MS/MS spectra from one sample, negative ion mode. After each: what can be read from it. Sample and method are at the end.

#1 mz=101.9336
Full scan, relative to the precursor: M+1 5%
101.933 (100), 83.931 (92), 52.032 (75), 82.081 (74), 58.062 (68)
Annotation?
Likely inorganic or metal-containing ion. This scan alone may not settle the call. (p = 0.78). Eluted at 741 s. Collision energy 35.

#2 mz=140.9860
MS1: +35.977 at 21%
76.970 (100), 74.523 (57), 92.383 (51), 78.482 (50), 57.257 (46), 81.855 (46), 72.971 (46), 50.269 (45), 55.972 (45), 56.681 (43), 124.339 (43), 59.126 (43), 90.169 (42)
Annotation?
Likely inorganic or metal-containing ion. This scan alone may not settle the call. (p = 0.78). Eluted at 742 s. Collision energy 35.

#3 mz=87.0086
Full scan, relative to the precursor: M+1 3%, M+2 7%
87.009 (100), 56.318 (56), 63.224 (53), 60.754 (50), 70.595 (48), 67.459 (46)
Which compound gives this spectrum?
Composition C3H3O3-; not identified further. May be an in-source fragment. Some main peaks are unassigned, so the spectrum may be mixed. Eluted at 742 s. Collision energy 35.

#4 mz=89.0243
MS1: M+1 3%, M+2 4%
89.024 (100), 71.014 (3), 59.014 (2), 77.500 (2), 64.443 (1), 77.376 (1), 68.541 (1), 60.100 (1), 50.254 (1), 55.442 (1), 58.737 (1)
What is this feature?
Tentatively Glyceraldehyde, O=CC(O)CO or a related isomer (C3H6O3, [M-H]-). Eluted at 745 s. Collision energy 35.

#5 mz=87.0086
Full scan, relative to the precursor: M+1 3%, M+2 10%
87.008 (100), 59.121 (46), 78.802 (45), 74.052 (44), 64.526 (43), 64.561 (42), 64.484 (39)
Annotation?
Composition C3H3O3-; not identified further. May be an in-source fragment. Some main peaks are unassigned, so the spectrum may be mixed. Eluted at 747 s. Collision energy 35.

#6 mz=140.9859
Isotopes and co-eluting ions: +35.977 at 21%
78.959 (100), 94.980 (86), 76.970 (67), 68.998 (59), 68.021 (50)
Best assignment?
Likely inorganic or metal-containing ion. (p = 0.80). Eluted at 747 s. Collision energy 35.

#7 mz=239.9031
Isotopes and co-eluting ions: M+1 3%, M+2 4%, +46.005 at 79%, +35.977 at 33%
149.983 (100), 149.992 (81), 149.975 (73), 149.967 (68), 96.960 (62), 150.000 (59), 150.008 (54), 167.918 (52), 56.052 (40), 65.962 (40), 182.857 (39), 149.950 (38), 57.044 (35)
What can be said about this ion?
Likely inorganic or metal-containing ion. This scan alone may not settle the call. (p = 0.78). Eluted at 748 s. Collision energy 35.

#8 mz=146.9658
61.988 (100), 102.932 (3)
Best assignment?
Likely inorganic or metal-containing ion. This scan alone may not settle the call. (p = 0.78). Eluted at 748 s. Collision energy 35.

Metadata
Source: Homo sapiens
MS platform: Thermo Fusion Tribrid Orbitrap
Study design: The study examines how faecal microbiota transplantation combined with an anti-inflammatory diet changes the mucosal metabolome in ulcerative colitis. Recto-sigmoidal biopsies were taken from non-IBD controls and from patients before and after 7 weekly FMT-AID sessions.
Treatment: before FMT-AID
Material: colon biopsy
Clinical group: ulcerative colitis
Sample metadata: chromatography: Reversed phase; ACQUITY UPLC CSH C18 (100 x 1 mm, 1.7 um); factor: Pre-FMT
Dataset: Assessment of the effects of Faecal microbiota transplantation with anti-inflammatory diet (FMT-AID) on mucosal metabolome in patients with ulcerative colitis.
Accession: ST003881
